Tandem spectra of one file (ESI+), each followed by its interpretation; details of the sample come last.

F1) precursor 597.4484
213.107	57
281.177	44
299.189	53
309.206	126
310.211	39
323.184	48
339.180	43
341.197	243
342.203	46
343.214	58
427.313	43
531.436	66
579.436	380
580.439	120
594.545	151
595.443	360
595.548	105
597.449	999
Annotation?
Losses from the precursor: H2O to 579.436. RT 617 s.

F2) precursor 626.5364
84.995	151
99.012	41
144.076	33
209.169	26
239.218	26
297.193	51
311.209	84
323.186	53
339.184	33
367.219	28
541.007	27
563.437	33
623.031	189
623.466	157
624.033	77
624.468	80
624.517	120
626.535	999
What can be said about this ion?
Not annotated. RT 624 s.

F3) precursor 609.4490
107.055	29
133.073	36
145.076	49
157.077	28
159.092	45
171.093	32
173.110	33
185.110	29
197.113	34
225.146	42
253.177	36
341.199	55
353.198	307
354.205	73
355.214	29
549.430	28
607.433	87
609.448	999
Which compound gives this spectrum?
Fragments with one fitting formula: 145.076 C9H9N2+. RT 626 s.

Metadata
Organism: Sarcophyton glaucum
Acquired on: maXis
Sample metadata: material: soft coral crude extract; latitude and longitude as deposited: 7.27 N, 134.53 E; strain: S. glaucum clade D; setting: Short Drop-Off; extract: dichloromethane-methanol (1:1); method: C18 reverse phase, ESI positive, maXis
Data set: Sarcophyton coral samples from Palau
